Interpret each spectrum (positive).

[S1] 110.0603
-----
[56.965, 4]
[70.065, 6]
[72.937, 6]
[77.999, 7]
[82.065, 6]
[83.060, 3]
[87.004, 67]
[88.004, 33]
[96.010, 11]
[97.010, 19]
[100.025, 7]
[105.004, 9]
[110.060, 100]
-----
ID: Ion formula C6H8NO+; adduct and structure open. Another ion of the same compound would help confirm this. Much of the strong signal is not assigned to this ion. Elutes at 310 s.

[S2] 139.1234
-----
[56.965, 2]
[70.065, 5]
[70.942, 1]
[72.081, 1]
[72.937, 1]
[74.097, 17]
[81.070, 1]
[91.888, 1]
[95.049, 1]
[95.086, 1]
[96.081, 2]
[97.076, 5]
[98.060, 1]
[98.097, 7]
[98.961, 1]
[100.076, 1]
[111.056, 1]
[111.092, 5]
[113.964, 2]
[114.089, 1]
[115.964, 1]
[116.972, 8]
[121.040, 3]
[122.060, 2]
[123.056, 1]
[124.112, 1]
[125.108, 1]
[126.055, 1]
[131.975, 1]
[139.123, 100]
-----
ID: Best ion formula, uncertain: C8H15N2+. This spectrum alone may not be enough to confirm it. Elutes at 312 s.
Assigned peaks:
- 70.065 C4H8N+
- 72.081 C4H10N+
- 74.097 C4H12N+
- 81.070 C6H9+
- 95.086 C7H11+
- 96.081 C6H10N+
- 97.076 C5H9N2+
- 98.097 C6H12N+
- 111.092 C6H11N2+
- 125.108 C7H13N2+
- 139.123 C8H15N2+ (precursor)

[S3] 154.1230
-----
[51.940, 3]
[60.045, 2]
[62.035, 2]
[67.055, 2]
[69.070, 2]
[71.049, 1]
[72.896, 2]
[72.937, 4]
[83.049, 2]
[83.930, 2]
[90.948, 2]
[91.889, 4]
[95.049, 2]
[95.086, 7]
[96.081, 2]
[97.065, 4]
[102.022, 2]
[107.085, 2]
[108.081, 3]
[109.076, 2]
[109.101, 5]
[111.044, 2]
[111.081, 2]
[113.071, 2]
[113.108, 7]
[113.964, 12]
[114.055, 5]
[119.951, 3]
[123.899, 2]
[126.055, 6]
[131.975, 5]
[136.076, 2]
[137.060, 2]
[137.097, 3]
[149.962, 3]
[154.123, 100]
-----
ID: Best ion formula, uncertain: C9H16NO+. Elutes at 312 s.

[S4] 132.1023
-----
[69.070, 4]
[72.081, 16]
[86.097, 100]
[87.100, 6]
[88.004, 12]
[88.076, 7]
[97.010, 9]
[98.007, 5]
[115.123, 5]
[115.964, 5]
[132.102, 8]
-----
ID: Tentatively Leucine, CC(C)CC(N)C(=O)O or a related isomer (C6H13NO2, [M+H]+). Class: Carboxylic acids and derivatives. Elutes at 313 s.
Structure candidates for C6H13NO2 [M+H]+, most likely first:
- Leucine, CC(C)CC(N)C(=O)O 68%
- Isoleucine, CCC(C)C(N)C(=O)O 5%
- something else 27%
Assigned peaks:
- 69.070 C5H9+
- 72.081 C4H10N+
- 86.097 C5H12N+
- 88.076 C4H10NO+
- 132.102 C6H14NO2+ (precursor)

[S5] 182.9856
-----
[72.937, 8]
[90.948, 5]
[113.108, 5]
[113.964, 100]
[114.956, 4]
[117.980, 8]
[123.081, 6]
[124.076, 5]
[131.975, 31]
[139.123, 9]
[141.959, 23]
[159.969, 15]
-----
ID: Likely inorganic or metal-containing ion. Elutes at 314 s.

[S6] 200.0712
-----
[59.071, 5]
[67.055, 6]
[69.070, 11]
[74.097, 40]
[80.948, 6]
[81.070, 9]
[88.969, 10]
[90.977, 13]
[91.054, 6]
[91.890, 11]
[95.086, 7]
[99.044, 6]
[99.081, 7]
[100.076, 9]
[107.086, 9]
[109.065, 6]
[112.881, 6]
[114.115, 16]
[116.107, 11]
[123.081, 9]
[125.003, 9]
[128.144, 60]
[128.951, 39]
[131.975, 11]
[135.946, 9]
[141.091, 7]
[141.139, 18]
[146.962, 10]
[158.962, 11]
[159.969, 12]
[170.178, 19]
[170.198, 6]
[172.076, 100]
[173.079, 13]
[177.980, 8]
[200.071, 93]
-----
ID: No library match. No formula scored well. Precursor loses CO to 172.076. Small ions: 123.081 C8H11O+, 91.054 C7H7+, 67.055 C5H7+. Elutes at 314 s.

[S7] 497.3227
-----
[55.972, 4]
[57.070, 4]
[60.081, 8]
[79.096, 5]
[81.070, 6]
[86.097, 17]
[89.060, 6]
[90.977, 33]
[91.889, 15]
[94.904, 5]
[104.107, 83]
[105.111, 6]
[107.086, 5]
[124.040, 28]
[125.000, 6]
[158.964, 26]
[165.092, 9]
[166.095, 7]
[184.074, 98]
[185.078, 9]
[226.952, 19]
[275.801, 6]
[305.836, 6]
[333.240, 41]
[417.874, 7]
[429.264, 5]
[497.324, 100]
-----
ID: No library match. No formula scored well. Small ions: 165.092 C10H13O2+, 124.040 C6H6NO2+, 107.086 C8H11+, 104.107 C5H14NO+, 89.060 C4H9O2+, 86.097 C5H12N+, 81.070 C6H9+, 60.081 C3H10N+. Elutes at 317 s.

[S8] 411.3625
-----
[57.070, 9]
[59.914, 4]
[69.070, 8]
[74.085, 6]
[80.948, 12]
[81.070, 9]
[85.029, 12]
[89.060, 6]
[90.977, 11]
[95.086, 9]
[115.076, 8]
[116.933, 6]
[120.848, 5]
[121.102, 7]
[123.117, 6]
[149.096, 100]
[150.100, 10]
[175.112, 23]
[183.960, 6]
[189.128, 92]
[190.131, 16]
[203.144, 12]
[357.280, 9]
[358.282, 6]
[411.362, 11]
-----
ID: Tentatively CC(C)=CCCC(C)CCCC(C)=CCCC1(C)CCc2cc(C)c(C)c(C)c2O1 or a related isomer (C29H46O, [M+H]+). Class: Prenol lipids. Elutes at 318 s.
Structure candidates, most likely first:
- CC(C)=CCCC(C)CCCC(C)=CCCC1(C)CCc2cc(C)c(C)c(C)c2O1 as [M+H]+ 9%
- CC(C)=CCCC(C)CCCC(C)CCCC1(C)CCc2c(C)c(O)c(C)c(C)c2O1 as [M+H-H2O]+ 6%
- CC(C)=CCCC(C)CCCC(C)=CCCC1(C)CCc2c(C)cc(C)c(C)c2O1 as [M+H]+ (in silico) 3%
- something else 82%
Assigned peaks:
- 57.070 C4H9+
- 69.070 C5H9+
- 81.070 C6H9+
- 95.086 C7H11+
- 121.102 C9H13+
- 123.117 C9H15+
- 149.096 C10H13O+
- 175.112 C12H15O+
- 189.128 C13H17O+
- 203.144 C14H19O+
- 411.362 C29H47O+ (precursor)

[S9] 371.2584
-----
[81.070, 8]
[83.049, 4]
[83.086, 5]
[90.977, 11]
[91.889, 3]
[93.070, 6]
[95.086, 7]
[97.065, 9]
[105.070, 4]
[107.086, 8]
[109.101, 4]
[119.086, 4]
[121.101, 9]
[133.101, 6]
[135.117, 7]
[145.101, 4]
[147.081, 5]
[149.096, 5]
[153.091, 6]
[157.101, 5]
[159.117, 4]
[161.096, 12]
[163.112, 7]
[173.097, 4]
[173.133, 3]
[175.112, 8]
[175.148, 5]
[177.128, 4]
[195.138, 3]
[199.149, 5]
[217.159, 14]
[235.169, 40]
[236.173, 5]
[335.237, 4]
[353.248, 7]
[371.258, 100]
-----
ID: Tentatively 3-oxochola-4,6-dien-24-oate, CC(CCC(=O)O)C1CCC2C3C=CC4=CC(=O)CCC4(C)C3CCC12C (C24H34O3, [M+H]+). Class: Steroids and steroid derivatives. Elutes at 319 s.
Structure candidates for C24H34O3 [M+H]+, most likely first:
- 3-oxochola-4,6-dien-24-oate, CC(CCC(=O)O)C1CCC2C3C=CC4=CC(=O)CCC4(C)C3CCC12C 54%
- C=CCC1CC2=CC(=O)CCC2(C)C2CCC3(C)C(CC(=O)O)CCC3C12 10%
- CC(CC(=O)O)C1CCC2C3C=CC4=CC(=O)CC(C)C4(C)C3CCC12C 7%
- CC(CCC(=O)O)C1CCC2C3C(=O)C=C4C=CCCC4(C)C3CCC12C (in silico) 3%
- something else 26%
Assigned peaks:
- 81.070 C6H9+
- 83.049 C5H7O+
- 83.086 C6H11+
- 93.070 C7H9+
- 95.086 C7H11+
- 97.065 C6H9O+
- 105.070 C8H9+
- 107.086 C8H11+
- 109.101 C8H13+
- 119.086 C9H11+
- 121.101 C9H13+
- 133.101 C10H13+
- 135.117 C10H15+
- 145.101 C11H13+
- 147.081 C10H11O+
- 149.096 C10H13O+
- 153.091 C9H13O2+
- 157.101 C12H13+
- 159.117 C12H15+
- 161.096 C11H13O+
- 163.112 C11H15O+
- 173.097 C12H13O+
- 173.133 C13H17+
- 175.112 C12H15O+
- 175.148 C13H19+
- 177.128 C12H17O+
- 195.138 C12H19O2+
- 199.149 C15H19+
- 217.159 C15H21O+
- 235.169 C15H23O2+
- 335.237 C24H31O+
- 353.248 C24H33O2+
- 371.258 C24H35O3+ (precursor)

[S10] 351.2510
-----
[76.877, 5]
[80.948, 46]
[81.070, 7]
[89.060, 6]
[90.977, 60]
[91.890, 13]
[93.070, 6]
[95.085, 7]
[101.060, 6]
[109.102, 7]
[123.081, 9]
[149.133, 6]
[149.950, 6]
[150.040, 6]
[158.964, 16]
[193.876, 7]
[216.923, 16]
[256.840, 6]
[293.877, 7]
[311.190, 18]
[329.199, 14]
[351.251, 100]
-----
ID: Best ion formula, uncertain: C19H36NaO4+. A better scan would help confirm this. Much of the strong signal is not assigned to this ion. Elutes at 319 s.

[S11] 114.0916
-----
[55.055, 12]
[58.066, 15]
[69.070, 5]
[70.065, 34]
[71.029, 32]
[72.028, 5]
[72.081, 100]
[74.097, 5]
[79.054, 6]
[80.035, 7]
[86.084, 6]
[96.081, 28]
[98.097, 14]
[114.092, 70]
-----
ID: Ion C6H12NO+, likely [M+H]+ of C6H11NO; structure open. Elutes at 320 s.
Structure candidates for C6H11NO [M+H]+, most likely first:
- 3-iminohexan-2-one, CCCC(=N)C(C)=O 8%
- 2-Acetylpyrrolidine, CC(=O)C1CCCN1 5%
- 5-iminohexan-2-one, CC(=N)CCC(C)=O 3%
- something else 84%
Assigned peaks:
- 55.055 C4H7+
- 58.066 C3H8N+
- 69.070 C5H9+
- 70.065 C4H8N+
- 72.081 C4H10N+
- 79.054 C6H7+
- 96.081 C6H10N+
- 114.092 C6H12NO+ (precursor)

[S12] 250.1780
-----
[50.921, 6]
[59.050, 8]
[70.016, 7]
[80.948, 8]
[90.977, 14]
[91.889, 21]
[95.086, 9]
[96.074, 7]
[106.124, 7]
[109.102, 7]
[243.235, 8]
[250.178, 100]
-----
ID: Ion formula C13H25NNaO2+; adduct and structure open. Another ion of the same compound would help confirm this. Elutes at 321 s.

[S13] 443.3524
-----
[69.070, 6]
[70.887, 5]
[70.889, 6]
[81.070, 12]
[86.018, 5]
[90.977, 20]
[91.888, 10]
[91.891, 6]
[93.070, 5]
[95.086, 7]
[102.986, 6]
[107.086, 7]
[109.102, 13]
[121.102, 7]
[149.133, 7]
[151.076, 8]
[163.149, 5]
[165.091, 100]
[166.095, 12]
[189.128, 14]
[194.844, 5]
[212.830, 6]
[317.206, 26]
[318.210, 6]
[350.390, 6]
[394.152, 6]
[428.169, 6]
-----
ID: Ion formula C29H47O3+; adduct and structure open. Class: Prenol lipids. Elutes at 322 s.
Structure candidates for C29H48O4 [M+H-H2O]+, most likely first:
- 13'-carboxy-alpha-tocopherol, Cc1c(C)c2c(c(C)c1O)CCC(C)(CCCC(C)CCCC(C)CCCC(C)C(=O)O)O2 22%
- something else 78%
Assigned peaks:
- 69.070 C5H9+
- 81.070 C6H9+
- 93.070 C7H9+
- 95.086 C7H11+
- 107.086 C8H11+
- 109.102 C8H13+
- 121.102 C9H13+
- 149.133 C11H17+
- 151.076 C9H11O2+
- 163.149 C12H19+
- 165.091 C10H13O2+
- 189.128 C13H17O+

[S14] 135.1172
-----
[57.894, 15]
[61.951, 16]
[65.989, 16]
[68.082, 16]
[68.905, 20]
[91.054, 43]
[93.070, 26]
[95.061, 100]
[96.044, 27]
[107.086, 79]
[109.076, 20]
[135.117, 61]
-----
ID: Tentatively Carveol, C=C(C)C1CC=C(C)C(O)C1 (C10H16O, [M+H-H2O]+). Elutes at 322 s.

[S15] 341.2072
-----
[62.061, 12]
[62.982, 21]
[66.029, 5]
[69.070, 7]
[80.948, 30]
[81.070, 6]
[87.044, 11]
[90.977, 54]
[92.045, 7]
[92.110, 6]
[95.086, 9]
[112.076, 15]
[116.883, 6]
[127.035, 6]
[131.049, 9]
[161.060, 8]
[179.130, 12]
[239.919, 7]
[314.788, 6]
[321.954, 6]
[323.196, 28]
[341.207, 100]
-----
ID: Best ion formula, uncertain: C17H29N2O5+. This spectrum alone may not be enough to confirm it. Elutes at 324 s.

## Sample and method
Organism: Homo sapiens
Acquired on: Q Exactive
Preparation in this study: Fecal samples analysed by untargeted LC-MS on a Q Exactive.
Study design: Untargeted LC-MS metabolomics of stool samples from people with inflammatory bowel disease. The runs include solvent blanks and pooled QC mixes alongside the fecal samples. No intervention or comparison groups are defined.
Material: feces
Clinical group: inflammatory bowel disease
Study: IBD Stool Samples Metabolomics
